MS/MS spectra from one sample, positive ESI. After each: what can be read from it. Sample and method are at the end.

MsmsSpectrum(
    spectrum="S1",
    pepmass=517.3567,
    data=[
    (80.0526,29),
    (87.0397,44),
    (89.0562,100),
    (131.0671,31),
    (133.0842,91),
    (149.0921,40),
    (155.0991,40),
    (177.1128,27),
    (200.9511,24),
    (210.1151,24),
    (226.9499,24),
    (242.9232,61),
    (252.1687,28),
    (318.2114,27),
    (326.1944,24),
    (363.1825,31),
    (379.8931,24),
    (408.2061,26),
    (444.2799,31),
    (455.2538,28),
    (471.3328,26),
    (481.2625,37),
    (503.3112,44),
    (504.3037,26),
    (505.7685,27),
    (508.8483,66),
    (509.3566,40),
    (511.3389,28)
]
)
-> Ion formula probably C28H51O8+. What was isolated is the M+2 isotope of that ion. It comes off at 877 s.

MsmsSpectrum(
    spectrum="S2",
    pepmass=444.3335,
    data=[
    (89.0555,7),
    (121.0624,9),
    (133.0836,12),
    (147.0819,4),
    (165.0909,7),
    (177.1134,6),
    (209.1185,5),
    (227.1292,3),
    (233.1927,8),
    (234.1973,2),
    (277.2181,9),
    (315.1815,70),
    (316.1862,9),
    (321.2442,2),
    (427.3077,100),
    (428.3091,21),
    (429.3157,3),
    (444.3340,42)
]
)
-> Precursor loses NH3 to 427.3077. Fragment formulas: 427.3077 C24H43O6+, 315.1815 C16H27O6+, 165.0909 C10H13O2+. [M+NH4]+ of C24H42O6, probably CC(C)(C)CC(C)(C)c1ccc(OCCOCCOCCOCCOCCO)cc1. Class: Benzene and substituted derivatives. Confidence 0.75. It comes off at 861 s.
Candidates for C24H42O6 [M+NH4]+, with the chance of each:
- CC(C)(C)CC(C)(C)c1ccc(OCCOCCOCCOCCOCCO)cc1, p=75%
- CCCCCC(C)(C)c1ccc(OCCOCCOCCOCCOCCO)cc1, p=5%
- something else, p=20%

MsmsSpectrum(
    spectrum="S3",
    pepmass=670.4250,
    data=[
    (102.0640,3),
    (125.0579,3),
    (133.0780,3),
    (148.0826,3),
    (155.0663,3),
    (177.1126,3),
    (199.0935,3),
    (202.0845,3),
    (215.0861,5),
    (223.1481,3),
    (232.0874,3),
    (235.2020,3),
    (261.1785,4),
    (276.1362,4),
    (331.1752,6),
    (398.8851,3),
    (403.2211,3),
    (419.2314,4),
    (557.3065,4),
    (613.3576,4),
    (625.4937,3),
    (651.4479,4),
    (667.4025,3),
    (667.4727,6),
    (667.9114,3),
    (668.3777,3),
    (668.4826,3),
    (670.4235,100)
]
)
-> Ion formula probably C28H64NO16+. This ion alone may not settle the call. It comes off at 878 s.

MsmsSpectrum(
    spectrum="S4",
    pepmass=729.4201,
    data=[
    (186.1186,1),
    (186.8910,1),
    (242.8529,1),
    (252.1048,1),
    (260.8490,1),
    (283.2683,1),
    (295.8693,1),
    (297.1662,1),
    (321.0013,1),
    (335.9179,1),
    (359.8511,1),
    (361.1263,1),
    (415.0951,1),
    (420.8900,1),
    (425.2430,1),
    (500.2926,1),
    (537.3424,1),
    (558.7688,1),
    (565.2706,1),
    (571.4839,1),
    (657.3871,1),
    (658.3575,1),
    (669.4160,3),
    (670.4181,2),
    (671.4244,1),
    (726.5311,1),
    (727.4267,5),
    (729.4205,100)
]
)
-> Ion formula probably C39H62NaO11+. This scan alone may not settle the call. It comes off at 867 s.

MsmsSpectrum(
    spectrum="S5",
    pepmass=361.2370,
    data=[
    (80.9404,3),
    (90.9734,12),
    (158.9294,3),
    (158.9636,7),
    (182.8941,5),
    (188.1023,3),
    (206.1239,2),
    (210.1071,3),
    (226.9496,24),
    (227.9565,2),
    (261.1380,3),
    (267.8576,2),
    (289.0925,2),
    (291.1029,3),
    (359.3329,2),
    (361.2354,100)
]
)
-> Ion formula probably C20H34NaO4+. This scan alone may not settle the call. It comes off at 873 s.

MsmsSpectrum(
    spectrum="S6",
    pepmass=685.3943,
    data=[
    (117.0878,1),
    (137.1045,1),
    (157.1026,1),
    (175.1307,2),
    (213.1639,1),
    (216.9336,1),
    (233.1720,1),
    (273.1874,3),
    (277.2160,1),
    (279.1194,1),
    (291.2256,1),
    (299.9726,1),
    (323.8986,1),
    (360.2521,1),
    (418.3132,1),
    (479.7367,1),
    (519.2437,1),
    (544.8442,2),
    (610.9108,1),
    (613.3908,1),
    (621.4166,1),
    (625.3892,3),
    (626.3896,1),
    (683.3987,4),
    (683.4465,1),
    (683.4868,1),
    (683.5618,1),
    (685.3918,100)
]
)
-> Ion formula C34H62KO11+; adduct and structure open. This ion alone may not settle the call. It comes off at 862 s.

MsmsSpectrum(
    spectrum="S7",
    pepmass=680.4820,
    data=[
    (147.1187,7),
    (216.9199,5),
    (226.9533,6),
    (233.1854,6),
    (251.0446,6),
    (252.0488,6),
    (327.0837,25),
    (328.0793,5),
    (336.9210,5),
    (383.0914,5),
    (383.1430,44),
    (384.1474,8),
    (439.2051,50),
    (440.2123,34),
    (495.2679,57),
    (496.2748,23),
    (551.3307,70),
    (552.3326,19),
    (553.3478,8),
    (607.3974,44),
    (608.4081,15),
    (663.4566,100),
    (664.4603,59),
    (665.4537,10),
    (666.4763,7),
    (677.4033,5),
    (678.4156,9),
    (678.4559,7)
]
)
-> Precursor loses NH3 to 663.4566. [M+NH4]+ of C42H63O4P, probably Tris(2,4-di-tert-butylphenyl)phosphate, CC(C)(C)c1ccc(OP(=O)(Oc2ccc(C(C)(C)C)cc2C(C)(C)C)Oc2ccc(C(C)(C)C)cc2C(C)(C)C)c(C(C)(C)C)c1. Class: Organic phosphoric acids and derivatives. Confidence 0.75. It comes off at 876 s.
Candidates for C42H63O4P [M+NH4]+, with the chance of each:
- Tris(2,4-di-tert-butylphenyl)phosphate, CC(C)(C)c1ccc(OP(=O)(Oc2ccc(C(C)(C)C)cc2C(C)(C)C)Oc2ccc(C(C)(C)C)cc2C(C)(C)C)c(C(C)(C)C)c1, p=75%
- something else, p=25%

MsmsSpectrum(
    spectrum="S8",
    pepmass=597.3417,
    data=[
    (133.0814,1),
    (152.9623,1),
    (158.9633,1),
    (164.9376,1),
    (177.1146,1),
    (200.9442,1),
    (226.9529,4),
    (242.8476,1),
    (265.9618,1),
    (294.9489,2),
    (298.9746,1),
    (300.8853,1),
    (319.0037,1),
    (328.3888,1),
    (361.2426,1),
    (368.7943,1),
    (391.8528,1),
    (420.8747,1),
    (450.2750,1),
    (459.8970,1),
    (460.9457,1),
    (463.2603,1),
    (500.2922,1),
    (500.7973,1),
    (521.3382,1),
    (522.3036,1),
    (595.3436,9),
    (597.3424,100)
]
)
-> Ion formula C30H54KO9+; adduct and structure open. This ion alone may not settle the call. It comes off at 867 s.

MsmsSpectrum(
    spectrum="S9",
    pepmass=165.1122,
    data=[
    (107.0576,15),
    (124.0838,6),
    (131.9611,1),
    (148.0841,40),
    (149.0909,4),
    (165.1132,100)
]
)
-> Precursor loses NH3 to 148.0841. Ion formula probably C8H13N4+. This scan alone may not settle the call. It comes off at 876 s.

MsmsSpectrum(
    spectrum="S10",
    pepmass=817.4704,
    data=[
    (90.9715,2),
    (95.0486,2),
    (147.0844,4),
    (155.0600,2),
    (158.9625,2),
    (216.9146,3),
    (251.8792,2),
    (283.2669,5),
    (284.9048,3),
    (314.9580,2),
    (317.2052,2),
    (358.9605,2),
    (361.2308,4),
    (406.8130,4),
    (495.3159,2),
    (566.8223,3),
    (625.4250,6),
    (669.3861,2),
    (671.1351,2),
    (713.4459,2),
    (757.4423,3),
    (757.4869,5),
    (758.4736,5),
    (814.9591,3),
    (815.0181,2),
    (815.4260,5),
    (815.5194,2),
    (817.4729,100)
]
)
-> Precursor loses C2H4O2 to 757.4423. Ion formula C40H74KO14+; adduct and structure open. This ion alone may not settle the call. It comes off at 868 s.

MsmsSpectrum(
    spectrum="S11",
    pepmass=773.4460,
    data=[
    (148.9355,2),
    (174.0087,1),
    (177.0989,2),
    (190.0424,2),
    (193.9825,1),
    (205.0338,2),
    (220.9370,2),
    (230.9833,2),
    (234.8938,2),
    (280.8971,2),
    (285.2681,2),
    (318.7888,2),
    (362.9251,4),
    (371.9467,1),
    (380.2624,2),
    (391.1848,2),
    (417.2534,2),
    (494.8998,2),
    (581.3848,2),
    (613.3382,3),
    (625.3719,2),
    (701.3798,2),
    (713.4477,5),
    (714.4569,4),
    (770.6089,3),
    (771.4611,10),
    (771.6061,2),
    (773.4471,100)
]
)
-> Ion formula probably C41H66NaO12+. This scan alone may not settle the call. It comes off at 866 s.

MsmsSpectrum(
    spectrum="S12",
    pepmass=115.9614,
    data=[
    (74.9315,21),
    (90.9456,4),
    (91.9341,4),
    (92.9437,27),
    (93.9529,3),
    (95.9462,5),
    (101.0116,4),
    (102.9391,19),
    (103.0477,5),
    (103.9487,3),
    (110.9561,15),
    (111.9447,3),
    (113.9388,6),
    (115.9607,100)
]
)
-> Reads as inorganic or metal-containing ion. Confidence 0.80. It comes off at 882 s.

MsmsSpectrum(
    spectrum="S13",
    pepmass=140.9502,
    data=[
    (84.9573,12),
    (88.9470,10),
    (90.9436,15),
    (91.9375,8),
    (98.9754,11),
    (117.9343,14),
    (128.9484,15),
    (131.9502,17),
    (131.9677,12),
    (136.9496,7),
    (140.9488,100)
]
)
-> Reads as inorganic or metal-containing ion. This scan alone may not settle the call. Confidence 0.70. It comes off at 883 s.

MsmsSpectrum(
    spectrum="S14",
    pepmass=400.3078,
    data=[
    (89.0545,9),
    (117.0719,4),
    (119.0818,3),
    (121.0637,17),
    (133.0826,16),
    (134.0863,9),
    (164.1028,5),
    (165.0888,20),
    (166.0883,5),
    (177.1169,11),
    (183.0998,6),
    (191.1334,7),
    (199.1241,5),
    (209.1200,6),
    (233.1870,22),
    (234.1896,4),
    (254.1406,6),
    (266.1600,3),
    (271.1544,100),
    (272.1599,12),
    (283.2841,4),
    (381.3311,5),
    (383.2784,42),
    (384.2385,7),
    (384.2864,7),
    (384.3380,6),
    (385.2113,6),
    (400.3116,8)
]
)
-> Precursor loses NH3 to 383.2784. Main product ions: 383.2784 C22H39O5+, 271.1544 C14H23O5+, 165.0888 C10H13O2+. Tentatively Triton X-45(n=4), CC(C)(C)CC(C)(C)c1ccc(OCCOCCOCCOCCO)cc1 (C22H38O5, [M+NH4]+). Confidence 0.64. It comes off at 879 s.
Candidates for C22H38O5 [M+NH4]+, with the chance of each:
- Triton X-45(n=4), CC(C)(C)CC(C)(C)c1ccc(OCCOCCOCCOCCO)cc1, p=64%
- CCCCCC(C)(C)c1ccc(OCCOCCOCCOCCO)cc1, p=3%
- something else, p=33%

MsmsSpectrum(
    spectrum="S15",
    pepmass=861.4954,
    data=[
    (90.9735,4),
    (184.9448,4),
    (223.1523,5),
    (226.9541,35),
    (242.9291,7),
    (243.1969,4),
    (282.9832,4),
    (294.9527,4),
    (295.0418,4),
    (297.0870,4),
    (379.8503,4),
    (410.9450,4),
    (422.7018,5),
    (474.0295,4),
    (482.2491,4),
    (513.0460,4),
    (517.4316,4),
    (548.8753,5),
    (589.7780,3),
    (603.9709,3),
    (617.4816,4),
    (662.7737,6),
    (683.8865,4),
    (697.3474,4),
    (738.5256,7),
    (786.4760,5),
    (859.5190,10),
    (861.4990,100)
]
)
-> Ion formula probably C42H78KO15+. This ion alone may not settle the call. It comes off at 875 s.

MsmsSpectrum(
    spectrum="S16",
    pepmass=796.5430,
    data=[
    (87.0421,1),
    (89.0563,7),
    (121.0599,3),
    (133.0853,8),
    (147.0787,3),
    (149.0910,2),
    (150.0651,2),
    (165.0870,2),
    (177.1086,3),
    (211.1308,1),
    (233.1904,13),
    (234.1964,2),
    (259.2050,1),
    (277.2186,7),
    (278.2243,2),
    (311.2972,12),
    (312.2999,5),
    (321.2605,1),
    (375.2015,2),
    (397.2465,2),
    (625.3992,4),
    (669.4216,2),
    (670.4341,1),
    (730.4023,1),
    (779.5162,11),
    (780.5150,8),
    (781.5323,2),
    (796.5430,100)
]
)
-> Precursor loses NH3 to 779.5162. Main product ions: 780.5150 C39H74NO14+, 779.5162 C40H75O14+, 233.1904 C16H25O+, 133.0853 C6H13O3+. Ion formula probably C40H78NO14+. Confidence 0.74. It comes off at 863 s.

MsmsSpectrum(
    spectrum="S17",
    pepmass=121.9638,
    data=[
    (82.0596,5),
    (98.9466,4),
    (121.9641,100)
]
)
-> Reads as inorganic or metal-containing ion. This scan alone may not settle the call. Confidence 0.78. It comes off at 877 s.

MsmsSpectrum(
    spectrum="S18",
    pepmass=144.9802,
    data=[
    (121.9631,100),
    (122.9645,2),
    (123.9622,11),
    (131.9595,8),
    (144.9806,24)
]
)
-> Reads as inorganic or metal-containing ion. This scan alone may not settle the call. Confidence 0.78. It comes off at 872 s.

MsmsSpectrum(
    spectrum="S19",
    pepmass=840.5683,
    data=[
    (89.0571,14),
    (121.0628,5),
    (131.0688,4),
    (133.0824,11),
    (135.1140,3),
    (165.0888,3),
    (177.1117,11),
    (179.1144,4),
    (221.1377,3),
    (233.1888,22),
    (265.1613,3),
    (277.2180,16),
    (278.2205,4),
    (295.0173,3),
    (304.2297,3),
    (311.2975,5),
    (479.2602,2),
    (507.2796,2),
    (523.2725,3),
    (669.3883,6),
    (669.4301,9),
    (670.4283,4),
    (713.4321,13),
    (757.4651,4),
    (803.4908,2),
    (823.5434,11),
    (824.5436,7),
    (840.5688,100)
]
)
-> Precursor loses NH3 to 823.5434. Ion formula probably C42H82NO15+. Confidence 0.57. It comes off at 866 s.
Candidates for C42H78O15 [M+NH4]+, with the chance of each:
- Triton X-100.14, CC(C)(C)CC(C)(C)c1ccc(OCCOCCOCCOCCOCCOCCOCCOCCOCCOCCOCCOCCOCCOCCO)cc1, p=11%
- CCCCCCCCc1ccc(OCCOCCOCCOCCOCCOCCOCCOCCOCCOCCOCCOCCOCCOCCO)cc1, p=7%
- something else, p=82%

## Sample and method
Sample origin: Citrus sinensis
MS platform: maXis 4G
Extract: ethanol (100%)
Material: leaf
Title: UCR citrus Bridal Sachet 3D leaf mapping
Tags: citrus, orange, HLB, greening, leaf
